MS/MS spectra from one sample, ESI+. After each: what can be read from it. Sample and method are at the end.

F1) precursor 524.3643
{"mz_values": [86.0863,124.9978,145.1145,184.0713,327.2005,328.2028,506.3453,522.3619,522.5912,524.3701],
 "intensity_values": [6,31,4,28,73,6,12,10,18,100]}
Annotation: Ion formula probably C26H55NO7P+. A better scan would help confirm this. Much of the strong signal is not assigned to this ion. tR 10.7 min.

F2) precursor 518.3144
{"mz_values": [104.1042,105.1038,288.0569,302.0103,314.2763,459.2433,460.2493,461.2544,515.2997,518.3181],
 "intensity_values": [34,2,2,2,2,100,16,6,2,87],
 "ion": ["","","","","","C21H41NaO7P+ (C3H9N lost)","","","","precursor"]}
Annotation: Tentatively the lipid LPC 16:0 (C24H50NO7P, [M+Na]+). A better scan would help confirm this. tR 9.9 min.

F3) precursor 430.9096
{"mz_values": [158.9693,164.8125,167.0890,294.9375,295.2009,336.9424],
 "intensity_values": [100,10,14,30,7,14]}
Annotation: Likely inorganic or metal-containing ion. A better scan would help confirm this. tR 12.7 min.

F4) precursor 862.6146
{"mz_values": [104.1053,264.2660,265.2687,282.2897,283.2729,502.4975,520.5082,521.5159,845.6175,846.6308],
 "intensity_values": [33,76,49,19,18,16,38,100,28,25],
 "ion": ["C5H14NO+","C18H34N+","","","","C34H64NO+","C34H66NO2+","","C46H87NO12+•",""]}
Annotation: C46H88NO13+; most likely C46H87NO13 as [M+H]+. No structure assigned. Class: Sphingolipids. tR 9.9 min.

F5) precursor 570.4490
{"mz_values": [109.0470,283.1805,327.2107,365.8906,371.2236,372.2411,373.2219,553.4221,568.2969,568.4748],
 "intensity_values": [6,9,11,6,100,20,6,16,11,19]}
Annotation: Ion formula probably C36H60NO4+. A better scan would help confirm this. tR 10.7 min.

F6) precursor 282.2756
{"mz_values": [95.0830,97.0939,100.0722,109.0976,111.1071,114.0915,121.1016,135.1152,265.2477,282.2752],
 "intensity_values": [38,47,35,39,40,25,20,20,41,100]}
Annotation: Formula: undetermined. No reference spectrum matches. tR 11.1 min.

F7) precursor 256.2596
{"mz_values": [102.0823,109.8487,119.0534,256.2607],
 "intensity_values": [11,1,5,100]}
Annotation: Ion formula probably C16H34NO+. A better scan would help confirm this. tR 11.1 min.

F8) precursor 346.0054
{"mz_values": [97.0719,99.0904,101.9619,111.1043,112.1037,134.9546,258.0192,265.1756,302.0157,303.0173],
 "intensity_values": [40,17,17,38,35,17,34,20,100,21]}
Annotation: Losses from the precursor: CO2 to 302.0157. Small ions: 99.0904 C5H11N2+. Formula: undetermined. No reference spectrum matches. tR 10.6 min.

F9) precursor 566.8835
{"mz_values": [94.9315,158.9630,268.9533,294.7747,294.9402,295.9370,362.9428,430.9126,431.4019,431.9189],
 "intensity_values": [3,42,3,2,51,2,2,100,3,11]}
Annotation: Likely inorganic or metal-containing ion. tR 12.8 min.

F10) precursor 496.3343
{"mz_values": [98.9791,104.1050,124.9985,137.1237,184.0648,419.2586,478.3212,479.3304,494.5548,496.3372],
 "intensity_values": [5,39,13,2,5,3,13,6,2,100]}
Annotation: Composition C24H51NO7P+; not identified further. tR 10.2 min.

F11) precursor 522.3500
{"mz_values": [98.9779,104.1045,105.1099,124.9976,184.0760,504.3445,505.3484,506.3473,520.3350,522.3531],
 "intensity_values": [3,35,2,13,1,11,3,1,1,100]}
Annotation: Composition C26H53NO7P+; not identified further. tR 10.0 min.

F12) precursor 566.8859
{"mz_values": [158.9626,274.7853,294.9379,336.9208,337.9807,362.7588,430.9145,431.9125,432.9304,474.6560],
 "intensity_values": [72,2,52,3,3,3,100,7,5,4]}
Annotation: Likely inorganic or metal-containing ion. tR 12.9 min.

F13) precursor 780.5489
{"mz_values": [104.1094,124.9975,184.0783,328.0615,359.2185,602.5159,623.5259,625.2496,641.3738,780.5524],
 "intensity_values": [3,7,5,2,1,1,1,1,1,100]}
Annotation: Ion formula probably C44H79NO8P+. tR 11.3 min.

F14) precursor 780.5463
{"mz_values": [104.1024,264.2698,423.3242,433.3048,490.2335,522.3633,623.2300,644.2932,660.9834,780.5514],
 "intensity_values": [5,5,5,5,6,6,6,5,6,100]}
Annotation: Ion formula probably C44H79NO8P+. tR 10.1 min.

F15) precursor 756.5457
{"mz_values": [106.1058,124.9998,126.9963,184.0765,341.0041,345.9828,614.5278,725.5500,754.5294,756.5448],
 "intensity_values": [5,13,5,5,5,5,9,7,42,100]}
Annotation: Ion formula probably C42H79NO8P+. tR 10.8 min.

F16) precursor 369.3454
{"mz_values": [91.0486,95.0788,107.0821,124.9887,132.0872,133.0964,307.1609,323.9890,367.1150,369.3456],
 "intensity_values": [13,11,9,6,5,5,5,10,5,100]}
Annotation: Small ions: 133.0964 C5H13N2O2+. Formula: undetermined. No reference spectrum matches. tR 11.0 min.

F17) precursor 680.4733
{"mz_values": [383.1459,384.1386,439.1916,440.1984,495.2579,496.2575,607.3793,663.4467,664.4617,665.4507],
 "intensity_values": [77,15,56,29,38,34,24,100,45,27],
 "ion": ["","","","C25H31NO4P+","","C29H39NO4P+","","C42H64O4P+ (NH3 lost)","C42H65O4P+•","C41H64NO4P+•"]}
Annotation: Ion formula probably C42H67NO4P+. tR 12.0 min.

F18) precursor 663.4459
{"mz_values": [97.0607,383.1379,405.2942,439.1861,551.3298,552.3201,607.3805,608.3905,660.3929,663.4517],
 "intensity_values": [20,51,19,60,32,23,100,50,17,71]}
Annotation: Ion formula probably C42H64O4P+. Another ion of the same compound would help confirm this. Much of the strong signal is not assigned to this ion. tR 11.7 min.

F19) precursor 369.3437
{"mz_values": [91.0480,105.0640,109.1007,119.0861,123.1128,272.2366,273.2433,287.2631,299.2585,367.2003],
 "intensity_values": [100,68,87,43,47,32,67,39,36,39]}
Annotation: Small ions: 109.1007 C8H13+. Formula: undetermined. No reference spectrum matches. tR 11.5 min.

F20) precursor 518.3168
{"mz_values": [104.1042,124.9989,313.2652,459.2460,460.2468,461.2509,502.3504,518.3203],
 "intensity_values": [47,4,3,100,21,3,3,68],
 "ion": ["","","","C21H41NaO7P+ (C3H9N lost)","","","","precursor"]}
Annotation: Tentatively the lipid LPC 16:0 (C24H50NO7P, [M+Na]+). A better scan would help confirm this. tR 9.7 min.

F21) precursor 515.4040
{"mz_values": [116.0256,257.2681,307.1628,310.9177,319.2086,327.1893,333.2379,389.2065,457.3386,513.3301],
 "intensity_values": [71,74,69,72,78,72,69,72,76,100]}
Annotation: Formula: undetermined. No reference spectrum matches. tR 11.4 min.

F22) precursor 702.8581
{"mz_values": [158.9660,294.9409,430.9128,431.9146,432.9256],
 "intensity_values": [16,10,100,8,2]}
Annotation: Likely salt cluster ion: C10H10O20Na11+. tR 12.9 min.

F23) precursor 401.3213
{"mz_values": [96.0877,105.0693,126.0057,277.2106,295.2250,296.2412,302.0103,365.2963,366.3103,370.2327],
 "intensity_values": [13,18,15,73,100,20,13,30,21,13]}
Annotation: Small ions: 105.0693 C8H9+. Formula: undetermined. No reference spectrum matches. tR 10.0 min.

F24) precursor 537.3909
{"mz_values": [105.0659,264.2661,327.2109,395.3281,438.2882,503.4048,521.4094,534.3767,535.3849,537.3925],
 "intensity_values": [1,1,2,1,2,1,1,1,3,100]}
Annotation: Ion formula probably C35H53O4+. A better scan would help confirm this. tR 11.4 min.

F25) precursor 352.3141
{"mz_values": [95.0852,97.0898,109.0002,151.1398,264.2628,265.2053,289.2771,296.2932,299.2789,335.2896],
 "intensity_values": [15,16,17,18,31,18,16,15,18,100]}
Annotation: Losses from the precursor: NH3 to 335.2896. Small ions: 95.0852 C7H11+. Formula: undetermined. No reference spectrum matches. tR 10.8 min.

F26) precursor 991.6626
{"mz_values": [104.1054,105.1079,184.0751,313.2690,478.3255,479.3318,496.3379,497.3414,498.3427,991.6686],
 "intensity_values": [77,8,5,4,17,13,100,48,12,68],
 "ion": ["C5H14NO+","","C12H10NO+","","","","","","","precursor"]}
Annotation: Ion formula probably C48H101N2O14P2+. Class: Glycerophospholipids. tR 9.8 min.

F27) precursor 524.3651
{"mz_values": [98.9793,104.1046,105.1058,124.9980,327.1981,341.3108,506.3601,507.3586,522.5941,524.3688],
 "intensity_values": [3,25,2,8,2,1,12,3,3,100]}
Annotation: Composition C26H55NO7P+; not identified further. tR 11.3 min.

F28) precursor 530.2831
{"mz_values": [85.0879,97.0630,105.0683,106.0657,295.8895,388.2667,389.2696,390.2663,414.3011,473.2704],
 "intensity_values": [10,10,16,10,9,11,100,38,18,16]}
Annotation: Ion formula probably C26H45NO8P+. A better scan would help confirm this. tR 10.4 min.

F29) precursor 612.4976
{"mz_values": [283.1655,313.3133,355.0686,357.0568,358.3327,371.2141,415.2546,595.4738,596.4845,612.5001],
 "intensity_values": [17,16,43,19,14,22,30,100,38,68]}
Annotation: Losses from the precursor: NH3 to 595.4738. Formula: undetermined. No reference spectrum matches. tR 11.9 min.

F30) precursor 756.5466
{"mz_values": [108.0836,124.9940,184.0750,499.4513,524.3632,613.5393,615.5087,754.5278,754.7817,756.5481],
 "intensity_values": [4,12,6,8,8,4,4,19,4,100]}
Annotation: Ion formula probably C42H79NO8P+. tR 10.8 min.

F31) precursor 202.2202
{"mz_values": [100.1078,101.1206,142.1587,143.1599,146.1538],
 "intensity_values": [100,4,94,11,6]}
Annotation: Formula: undetermined. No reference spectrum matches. tR 10.5 min.

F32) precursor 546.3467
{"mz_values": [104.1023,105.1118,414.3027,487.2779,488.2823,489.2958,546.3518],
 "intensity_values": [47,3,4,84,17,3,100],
 "ion": ["","","","C23H45NaO7P+ (C3H9N lost)","","","precursor"]}
Annotation: Probably LPC 18:0, C26H54NO7P, as [M+Na]+. A better scan would help confirm this. tR 11.0 min.

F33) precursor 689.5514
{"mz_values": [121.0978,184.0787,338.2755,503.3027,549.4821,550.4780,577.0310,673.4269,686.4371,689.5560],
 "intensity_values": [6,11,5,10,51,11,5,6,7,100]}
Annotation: Ion formula probably C38H78N2O6P+. tR 10.6 min.

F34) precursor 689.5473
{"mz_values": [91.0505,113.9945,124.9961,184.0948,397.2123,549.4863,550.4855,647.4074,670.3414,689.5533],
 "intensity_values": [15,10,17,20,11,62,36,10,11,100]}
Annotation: Formula: undetermined. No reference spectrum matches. tR 10.8 min.

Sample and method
Source: Homo sapiens
Mass spectrometer: micrOTOF-Q II
Study: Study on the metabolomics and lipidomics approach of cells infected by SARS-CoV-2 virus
Tags: mass spectrometry, metabolomics, lipidomics, SARS-CoV-2
